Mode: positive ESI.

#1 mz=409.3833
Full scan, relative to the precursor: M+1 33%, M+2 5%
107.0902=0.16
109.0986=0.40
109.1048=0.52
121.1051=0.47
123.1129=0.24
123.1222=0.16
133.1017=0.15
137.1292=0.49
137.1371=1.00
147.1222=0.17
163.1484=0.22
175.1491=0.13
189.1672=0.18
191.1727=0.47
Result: Ion formula probably C30H49+. May be an in-source fragment. Much of the strong signal is not assigned to this ion. tR 545 s. CE 20.

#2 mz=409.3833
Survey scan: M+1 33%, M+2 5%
109.0983=0.58
119.0852=0.16 [C9H11+]
121.0941=0.16
121.1023=0.28 [C9H13+]
123.1169=0.67 [C9H15+]
135.1168=0.31 [C10H15+]
137.1319=1.00 [C10H17+]
149.1292=0.15
163.1554=0.15
177.1643=0.16 [C13H21+]
191.1830=0.20
204.1867=0.24
215.1818=0.16 [C16H23+]
409.3854=0.30 [C30H49+ precursor]
Result: Ion formula probably C30H49+. May be an in-source fragment. tR 545 s. CE 20.

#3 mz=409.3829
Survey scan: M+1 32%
109.1014=0.60 [C8H13+]
119.0781=0.27
121.1029=0.30 [C9H13+]
122.1067=0.24
123.1158=0.58 [C9H15+]
135.1186=0.24 [C10H15+]
137.1332=1.00 [C10H17+]
147.1190=0.29
149.1345=0.21
163.1447=0.18
175.1457=0.24
188.1492=0.18
206.2056=0.17
409.3798=0.38 [C30H49+ precursor]
Result: Ion formula probably C30H49+. May be an in-source fragment. tR 546 s. CE 20.

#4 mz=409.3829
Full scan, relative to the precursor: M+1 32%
107.0883=0.21
109.1013=1.00 [C8H13+]
119.0812=0.36
121.1000=0.73 [C9H13+]
121.1068=0.35
123.1150=0.74 [C9H15+]
135.1224=0.72
137.1342=0.85 [C10H17+]
149.1323=0.35 [C11H17+]
161.1330=0.33 [C12H17+]
163.1538=0.27
175.1454=0.29
203.1784=0.24 [C15H23+]
216.1857=0.23
Result: Ion formula probably C30H49+. May be an in-source fragment. tR 546 s. CE 20.

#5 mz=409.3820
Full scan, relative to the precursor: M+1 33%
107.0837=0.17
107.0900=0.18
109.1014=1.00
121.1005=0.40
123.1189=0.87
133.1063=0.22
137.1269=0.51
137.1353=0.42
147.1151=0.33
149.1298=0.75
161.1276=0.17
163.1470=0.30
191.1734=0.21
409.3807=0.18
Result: The ion is C30H49+. Much of the strong signal is not assigned to this ion. tR 546 s. CE 20.

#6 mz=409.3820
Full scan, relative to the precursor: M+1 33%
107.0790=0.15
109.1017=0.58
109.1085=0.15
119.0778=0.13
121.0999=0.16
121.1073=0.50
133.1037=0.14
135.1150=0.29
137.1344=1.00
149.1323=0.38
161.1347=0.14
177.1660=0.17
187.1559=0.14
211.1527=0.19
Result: Ion formula probably C30H49+. Much of the strong signal is not assigned to this ion. tR 547 s. CE 20.

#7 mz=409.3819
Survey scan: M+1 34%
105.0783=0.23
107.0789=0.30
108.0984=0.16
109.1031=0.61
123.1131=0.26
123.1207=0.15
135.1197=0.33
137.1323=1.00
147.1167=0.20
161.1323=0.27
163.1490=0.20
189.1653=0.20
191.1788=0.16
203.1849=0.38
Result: Ion formula probably C30H49+. Much of the strong signal is not assigned to this ion. tR 547 s. CE 20.

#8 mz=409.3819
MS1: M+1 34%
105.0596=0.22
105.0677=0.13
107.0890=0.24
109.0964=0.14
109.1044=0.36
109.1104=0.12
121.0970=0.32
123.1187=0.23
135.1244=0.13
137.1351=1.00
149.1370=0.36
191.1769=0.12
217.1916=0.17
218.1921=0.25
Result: Ion formula probably C30H49+. Much of the strong signal is not assigned to this ion. tR 547 s. CE 20.

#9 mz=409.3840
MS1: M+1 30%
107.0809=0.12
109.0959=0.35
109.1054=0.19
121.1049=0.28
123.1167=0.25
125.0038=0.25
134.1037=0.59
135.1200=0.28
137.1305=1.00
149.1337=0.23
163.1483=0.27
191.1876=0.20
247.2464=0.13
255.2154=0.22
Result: Ion formula probably C30H49+. This scan alone may not settle the call. Much of the strong signal is not assigned to this ion. tR 548 s. CE 20.

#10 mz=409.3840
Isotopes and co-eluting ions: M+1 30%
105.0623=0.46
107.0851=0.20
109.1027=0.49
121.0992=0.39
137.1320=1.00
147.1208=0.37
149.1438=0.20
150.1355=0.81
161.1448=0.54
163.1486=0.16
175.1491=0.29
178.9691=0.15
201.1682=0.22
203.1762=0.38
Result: Ion formula probably C30H49+. Much of the strong signal is not assigned to this ion. tR 548 s. CE 20.

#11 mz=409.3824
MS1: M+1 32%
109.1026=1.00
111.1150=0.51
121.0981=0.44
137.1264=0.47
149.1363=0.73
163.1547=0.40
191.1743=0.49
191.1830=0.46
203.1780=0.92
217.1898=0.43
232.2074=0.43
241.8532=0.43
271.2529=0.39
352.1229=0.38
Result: Ion formula probably C30H49+. Much of the strong signal is not assigned to this ion. tR 548 s. CE 20.

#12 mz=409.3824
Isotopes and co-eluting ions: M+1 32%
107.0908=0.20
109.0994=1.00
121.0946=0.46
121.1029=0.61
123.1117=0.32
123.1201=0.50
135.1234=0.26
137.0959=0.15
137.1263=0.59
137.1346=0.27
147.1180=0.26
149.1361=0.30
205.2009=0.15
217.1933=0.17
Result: The ion is C30H49+. This scan alone may not settle the call. Much of the strong signal is not assigned to this ion. tR 548 s. CE 20.

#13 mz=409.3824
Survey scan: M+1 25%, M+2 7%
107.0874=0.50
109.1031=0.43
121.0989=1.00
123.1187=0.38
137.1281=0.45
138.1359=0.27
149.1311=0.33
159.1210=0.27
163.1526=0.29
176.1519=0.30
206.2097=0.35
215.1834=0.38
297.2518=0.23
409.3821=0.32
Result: The ion is C30H49+. This scan alone may not settle the call. Much of the strong signal is not assigned to this ion. tR 555 s. CE 20.

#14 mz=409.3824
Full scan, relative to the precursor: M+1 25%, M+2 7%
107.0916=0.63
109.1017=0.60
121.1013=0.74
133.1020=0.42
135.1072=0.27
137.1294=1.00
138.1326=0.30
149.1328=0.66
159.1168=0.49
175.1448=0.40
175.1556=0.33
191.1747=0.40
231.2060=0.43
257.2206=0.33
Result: Ion formula probably C30H49+. This scan alone may not settle the call. Much of the strong signal is not assigned to this ion. tR 555 s. CE 20.

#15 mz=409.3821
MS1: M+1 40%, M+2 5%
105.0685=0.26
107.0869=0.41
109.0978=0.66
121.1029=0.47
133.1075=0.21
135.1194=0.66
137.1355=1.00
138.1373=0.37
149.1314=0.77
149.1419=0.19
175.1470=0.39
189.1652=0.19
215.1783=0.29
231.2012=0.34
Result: Ion formula probably C30H49+. Much of the strong signal is not assigned to this ion. tR 556 s. CE 20.

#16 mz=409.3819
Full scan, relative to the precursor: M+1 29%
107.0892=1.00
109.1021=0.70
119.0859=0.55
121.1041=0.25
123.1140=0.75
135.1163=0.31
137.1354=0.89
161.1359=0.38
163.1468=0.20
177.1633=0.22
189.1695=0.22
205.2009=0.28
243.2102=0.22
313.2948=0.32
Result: Ion formula probably C30H49+. Much of the strong signal is not assigned to this ion. tR 556 s. CE 20.

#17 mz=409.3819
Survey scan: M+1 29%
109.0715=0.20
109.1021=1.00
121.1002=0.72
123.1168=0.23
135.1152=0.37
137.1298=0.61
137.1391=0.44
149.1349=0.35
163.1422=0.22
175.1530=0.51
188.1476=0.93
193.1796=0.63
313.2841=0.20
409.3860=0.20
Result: Ion formula probably C30H49+. This scan alone may not settle the call. Much of the strong signal is not assigned to this ion. tR 557 s. CE 20.

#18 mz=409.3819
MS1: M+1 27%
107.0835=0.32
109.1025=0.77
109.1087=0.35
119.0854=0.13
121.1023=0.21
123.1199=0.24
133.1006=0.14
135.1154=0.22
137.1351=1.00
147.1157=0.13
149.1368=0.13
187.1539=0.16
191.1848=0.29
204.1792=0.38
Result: Ion formula probably C30H49+. Much of the strong signal is not assigned to this ion. tR 557 s. CE 20.

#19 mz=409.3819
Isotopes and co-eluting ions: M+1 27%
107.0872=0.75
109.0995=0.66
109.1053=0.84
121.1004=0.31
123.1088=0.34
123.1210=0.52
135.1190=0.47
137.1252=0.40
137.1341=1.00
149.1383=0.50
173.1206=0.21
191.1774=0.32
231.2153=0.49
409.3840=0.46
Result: Ion formula probably C30H49+. Much of the strong signal is not assigned to this ion. tR 557 s. CE 20.

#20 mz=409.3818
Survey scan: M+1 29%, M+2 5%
107.0858=0.12 [C8H11+]
109.1044=0.49
121.0979=0.07
121.1051=0.12
123.1173=0.07 [C9H15+]
133.1013=0.08 [C10H13+]
135.1124=0.12
137.1331=1.00 [C10H17+]
149.1376=0.12
163.1494=0.18 [C12H19+]
191.1787=0.08 [C14H23+]
203.1888=0.08
205.2012=0.07
261.8948=0.10
Result: Ion formula probably C30H49+. tR 558 s. CE 20.
Chance of each structure: 2,3-Oxidosqualene, CC(C)=CCCC(C)=CCCC(C)=CCCC=C(C)CCC=C(C)CCC1OC1(C)C as [M+H-H2O]+ 10% | CC(C)C1=C2CCC3(C)C(CC=C4C5CC(C)(C)CCC5(C)CCC43C)C2(C)CC1 as [M+H]+ 6% | C=C(C)C1CCC2C1(C)CCC1(C)C3=CCC4C(C)(C)CCCC4(C)C3CCC21C as [M+H]+ 5% | other 79%

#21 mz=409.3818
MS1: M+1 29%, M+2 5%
105.0697=0.19 [C8H9+]
107.0867=0.35 [C8H11+]
109.1049=0.79
119.0893=0.14
121.1026=0.43 [C9H13+]
123.1169=0.32 [C9H15+]
133.1031=0.13
135.1188=0.25
137.1339=1.00 [C10H17+]
138.1423=0.13
147.1222=0.26
149.1350=0.20
161.1336=0.22 [C12H17+]
191.1803=0.16 [C14H23+]
Result: Ion formula probably C30H49+. tR 558 s. CE 20.

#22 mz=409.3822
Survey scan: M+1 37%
107.0881=0.23
109.0988=0.36
109.1052=0.25
123.1150=0.25
123.1239=0.23
124.1171=0.16
133.0998=0.18 [C10H13+]
137.1323=1.00 [C10H17+]
149.1344=0.24
161.1316=0.18 [C12H17+]
191.1816=0.19 [C14H23+]
205.1907=0.20
259.2428=0.16 [C19H31+]
409.3788=0.33 [C30H49+ precursor]
Result: Ion formula probably C30H49+. tR 558 s. CE 20.

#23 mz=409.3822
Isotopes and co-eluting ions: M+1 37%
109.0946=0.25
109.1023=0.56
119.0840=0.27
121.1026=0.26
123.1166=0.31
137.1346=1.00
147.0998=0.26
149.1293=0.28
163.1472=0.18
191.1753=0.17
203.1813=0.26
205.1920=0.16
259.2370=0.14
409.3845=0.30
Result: Ion formula probably C30H49+. Much of the strong signal is not assigned to this ion. tR 558 s. CE 20.

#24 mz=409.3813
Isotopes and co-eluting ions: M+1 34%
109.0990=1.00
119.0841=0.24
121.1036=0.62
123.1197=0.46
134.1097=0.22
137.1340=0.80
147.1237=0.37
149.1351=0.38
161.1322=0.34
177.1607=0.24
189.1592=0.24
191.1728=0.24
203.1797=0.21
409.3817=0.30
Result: Ion formula probably C30H49+. Much of the strong signal is not assigned to this ion. tR 559 s. CE 20.

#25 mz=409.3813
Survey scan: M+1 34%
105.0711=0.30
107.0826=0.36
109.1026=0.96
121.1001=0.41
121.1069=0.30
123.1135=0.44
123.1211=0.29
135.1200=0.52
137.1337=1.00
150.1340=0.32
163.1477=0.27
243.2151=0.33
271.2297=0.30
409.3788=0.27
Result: Ion formula probably C30H49+. Much of the strong signal is not assigned to this ion. tR 559 s. CE 20.

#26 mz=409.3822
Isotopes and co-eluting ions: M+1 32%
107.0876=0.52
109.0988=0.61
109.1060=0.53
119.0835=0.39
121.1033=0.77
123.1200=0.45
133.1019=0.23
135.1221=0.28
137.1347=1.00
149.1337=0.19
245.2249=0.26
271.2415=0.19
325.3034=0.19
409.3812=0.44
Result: Ion formula probably C30H49+. Much of the strong signal is not assigned to this ion. tR 559 s. CE 20.

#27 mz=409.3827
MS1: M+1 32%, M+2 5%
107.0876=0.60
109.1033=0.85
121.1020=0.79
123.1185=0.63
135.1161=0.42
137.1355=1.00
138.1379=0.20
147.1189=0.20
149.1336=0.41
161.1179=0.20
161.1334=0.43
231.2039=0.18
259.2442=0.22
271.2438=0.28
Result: Ion formula probably C30H49+. Much of the strong signal is not assigned to this ion. tR 560 s. CE 20.

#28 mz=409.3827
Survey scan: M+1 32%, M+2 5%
107.0879=0.27
109.1022=0.94 [C8H13+]
121.1013=0.77 [C9H13+]
123.1180=0.50 [C9H15+]
135.1162=0.31 [C10H15+]
137.1354=1.00
147.1180=0.43 [C11H15+]
149.1329=0.78 [C11H17+]
151.1488=0.27 [C11H19+]
163.1457=0.42
191.1789=0.28 [C14H23+]
203.1804=0.24 [C15H23+]
205.1957=0.57 [C15H25+]
259.1720=0.23
Result: Ion formula probably C30H49+. tR 560 s. CE 20.

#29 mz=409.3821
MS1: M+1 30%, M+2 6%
107.0871=0.14 [C8H11+]
109.1023=0.87 [C8H13+]
121.1026=0.31 [C9H13+]
123.1180=0.37 [C9H15+]
135.1200=0.26
137.1339=1.00 [C10H17+]
147.1190=0.22
149.1335=0.43 [C11H17+]
161.1353=0.15
177.1659=0.15
203.1838=0.14
205.1952=0.17 [C15H25+]
231.2078=0.15
409.3854=0.37 [C30H49+ precursor]
Result: Ion formula probably C30H49+. tR 560 s. CE 20.

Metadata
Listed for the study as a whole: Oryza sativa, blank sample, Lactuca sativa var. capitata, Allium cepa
Mass spectrometer: Waters Xevo G2 Q-Tof
Run details: organism: Arctium lappa; growth med: soil (promix and vermiculite); tissue: leaf, stem; cultivar: Yanagawarisou
Dataset: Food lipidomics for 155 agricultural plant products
